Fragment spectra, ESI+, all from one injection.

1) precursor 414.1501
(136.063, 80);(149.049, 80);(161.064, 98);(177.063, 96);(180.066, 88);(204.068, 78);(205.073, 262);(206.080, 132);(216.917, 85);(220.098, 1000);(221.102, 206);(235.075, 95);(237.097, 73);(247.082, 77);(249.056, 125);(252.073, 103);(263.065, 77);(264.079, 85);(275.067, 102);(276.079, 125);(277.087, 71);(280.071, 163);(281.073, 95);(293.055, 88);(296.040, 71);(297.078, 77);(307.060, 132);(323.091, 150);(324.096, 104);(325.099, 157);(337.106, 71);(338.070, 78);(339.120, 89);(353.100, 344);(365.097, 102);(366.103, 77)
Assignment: Likely Noscapine, COc1ccc2c(c1OC)C(=O)OC2C1c2c(cc3c(c2OC)OCO3)CCN1C or a close isomer (C22H23NO7, [M+H]+). Confidence 0.88. RT 221 s.
Ranked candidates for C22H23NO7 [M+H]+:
  Noscapine, COc1ccc2c(c1OC)C(=O)OC2C1c2c(cc3c(c2OC)OCO3)CCN1C: 36%
  COc1ccc2c(c1OC)C(C1c3c(cc4c(c3OC)OCO4)CCN1C)OC2=O: 27%
  something else: 37%
Peak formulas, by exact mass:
  180.066 C9H10NO3+
  204.068 C11H10NO3+
  205.073 C8H13O6+
  220.098 C12H14NO3+ loss of C10H10O4
  235.075 C16H11O2+ loss of C6H13NO5
  237.097 C9H17O7+ loss of C13H7N
  247.082 C10H15O7+ loss of C12H9N
  249.056 C16H9O3+ loss of C6H15NO4
  277.087 C18H13O3+ loss of C4H11NO4
  297.078 C17H13O5+ loss of C5H11NO2
  323.091 C19H15O5+ loss of C3H9NO2
  337.106 C20H17O5+ loss of C2H7NO2
  339.120 C20H19O5+ loss of C2H5NO2
  353.100 C20H17O6+ loss of C2H7NO
  366.103 C20H16NO6+ loss of C2H8O

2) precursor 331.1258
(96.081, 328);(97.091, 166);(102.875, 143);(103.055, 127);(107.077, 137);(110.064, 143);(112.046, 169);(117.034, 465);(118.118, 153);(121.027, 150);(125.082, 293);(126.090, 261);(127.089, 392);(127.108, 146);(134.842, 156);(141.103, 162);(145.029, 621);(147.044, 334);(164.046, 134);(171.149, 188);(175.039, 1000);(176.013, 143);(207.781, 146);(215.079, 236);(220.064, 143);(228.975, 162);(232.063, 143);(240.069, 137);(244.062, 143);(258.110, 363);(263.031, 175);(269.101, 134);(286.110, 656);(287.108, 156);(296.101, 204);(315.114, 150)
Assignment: Tentatively 1-[2-(2-oxochromen-7-yl)oxyacetyl]piperidine-4-carboxamide, NC(=O)C1CCN(C(=O)COc2ccc3ccc(=O)oc3c2)CC1 or a related isomer (C17H18N2O5, [M+H]+). Confidence 0.58. RT 211 s.
Ranked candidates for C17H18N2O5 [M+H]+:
  1-[2-(2-oxochromen-7-yl)oxyacetyl]piperidine-4-carboxamide, NC(=O)C1CCN(C(=O)COc2ccc3ccc(=O)oc3c2)CC1: 15%
  something else: 85%
Peak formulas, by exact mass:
  96.081 C6H10N+
  103.055 C8H7+
  117.034 C8H5O+
  121.027 C7H5O2+
  141.103 C7H13N2O+ loss of C10H6O4
  145.029 C9H5O2+ loss of C8H14N2O3
  147.044 C9H7O2+ loss of C8H12N2O3
  175.039 C10H7O3+ loss of C7H12N2O2
  232.063 C12H10NO4+ loss of C5H9NO
  244.062 C13H10NO4+ loss of C4H9NO
  258.110 C15H16NO3+ loss of C2H3NO2
  286.110 C16H16NO4+ loss of CH3NO

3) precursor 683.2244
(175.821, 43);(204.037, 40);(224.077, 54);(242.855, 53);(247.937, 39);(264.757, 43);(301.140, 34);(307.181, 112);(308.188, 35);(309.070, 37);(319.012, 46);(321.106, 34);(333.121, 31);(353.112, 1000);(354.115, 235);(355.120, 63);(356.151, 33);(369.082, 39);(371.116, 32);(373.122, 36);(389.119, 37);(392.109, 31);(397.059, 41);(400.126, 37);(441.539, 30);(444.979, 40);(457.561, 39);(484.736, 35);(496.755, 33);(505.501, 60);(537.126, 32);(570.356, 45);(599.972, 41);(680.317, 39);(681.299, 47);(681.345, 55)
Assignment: Tentatively 1-[2-(2-oxochromen-7-yl)oxyacetyl]piperidine-4-carboxamide, NC(=O)C1CCN(C(=O)COc2ccc3ccc(=O)oc3c2)CC1 or a related isomer (C17H18N2O5, [2M+Na]+). This ion alone may not settle the call. Confidence 0.51. RT 212 s.
Peak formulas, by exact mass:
  224.077 C7H14NO7+

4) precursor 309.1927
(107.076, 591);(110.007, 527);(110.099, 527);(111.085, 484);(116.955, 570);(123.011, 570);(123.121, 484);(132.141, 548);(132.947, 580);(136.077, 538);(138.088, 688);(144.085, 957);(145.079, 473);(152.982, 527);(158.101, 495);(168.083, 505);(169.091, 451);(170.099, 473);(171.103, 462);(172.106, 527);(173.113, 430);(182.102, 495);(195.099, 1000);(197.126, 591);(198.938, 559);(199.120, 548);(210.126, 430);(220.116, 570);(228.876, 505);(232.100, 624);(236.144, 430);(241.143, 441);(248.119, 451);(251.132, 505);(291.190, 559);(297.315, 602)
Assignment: Tentative composition C20H25N2O+. A better scan would help confirm this. Some main peaks are unassigned, so the spectrum may be mixed. RT 204 s.

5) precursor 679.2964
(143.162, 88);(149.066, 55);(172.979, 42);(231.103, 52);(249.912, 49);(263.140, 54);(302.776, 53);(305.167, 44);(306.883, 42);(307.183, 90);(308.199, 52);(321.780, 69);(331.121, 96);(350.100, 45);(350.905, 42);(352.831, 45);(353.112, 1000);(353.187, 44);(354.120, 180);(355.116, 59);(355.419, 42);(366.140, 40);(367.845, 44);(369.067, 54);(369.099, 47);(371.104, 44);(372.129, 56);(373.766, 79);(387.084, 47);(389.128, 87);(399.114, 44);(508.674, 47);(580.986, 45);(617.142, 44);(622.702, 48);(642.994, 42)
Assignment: No confident match or formula. RT 212 s.

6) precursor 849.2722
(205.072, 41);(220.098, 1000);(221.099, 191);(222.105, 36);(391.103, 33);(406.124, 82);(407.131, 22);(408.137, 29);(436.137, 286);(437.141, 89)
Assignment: Tentatively Noscapine, COc1ccc2c(c1OC)C(=O)OC2C1c2c(cc3c(c2OC)OCO3)CCN1C or a related isomer (C22H23NO7, [2M+Na]+). This ion alone may not settle the call. Confidence 0.60. RT 227 s.
Peak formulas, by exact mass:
  205.072 C8H13O6+
  220.098 C12H14NO3+

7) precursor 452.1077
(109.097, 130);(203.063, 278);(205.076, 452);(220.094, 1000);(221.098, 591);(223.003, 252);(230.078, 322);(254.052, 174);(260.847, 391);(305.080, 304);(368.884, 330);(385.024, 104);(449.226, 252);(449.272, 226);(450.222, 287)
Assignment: Tentatively Noscapine, COc1ccc2c(c1OC)C(=O)OC2C1c2c(cc3c(c2OC)OCO3)CCN1C or a related isomer (C22H23NO7, [M+K]+). Confidence 0.57. RT 227 s.
Ranked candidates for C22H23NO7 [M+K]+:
  Noscapine, COc1ccc2c(c1OC)C(=O)OC2C1c2c(cc3c(c2OC)OCO3)CCN1C: 33%
  COc1ccc2c(c1OC)C(C1c3c(cc4c(c3OC)OCO4)CCN1C)OC2=O: 3%
  something else: 64%
Peak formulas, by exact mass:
  221.098 C16H13O+

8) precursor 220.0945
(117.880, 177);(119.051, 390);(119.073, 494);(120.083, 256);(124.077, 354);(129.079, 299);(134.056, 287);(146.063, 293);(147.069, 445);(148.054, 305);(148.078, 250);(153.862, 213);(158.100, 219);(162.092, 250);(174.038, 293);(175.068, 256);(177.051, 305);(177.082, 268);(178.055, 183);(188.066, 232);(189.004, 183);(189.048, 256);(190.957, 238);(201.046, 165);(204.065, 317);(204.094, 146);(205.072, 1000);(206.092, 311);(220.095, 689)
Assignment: Composition C12H14NO3+; not identified further. May be an in-source fragment. RT 229 s.

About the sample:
Mass spectrometer: maXis
Preparation in this study: Compounds diluted from 10 mM DMSO stock to 10 µM in methanol; Kinetex C18 column, 7 min water-acetonitrile gradient with 0.1% formic acid; maXis qTOF, positive ESI, data-dependent MS/MS.
Run type: standard
Method: Bruker maXis qTOF, positive ESI, C18 reversed phase LC-MS/MS
Material: natural product library compound MLS000876987
Data set: NIH Natural Products Library
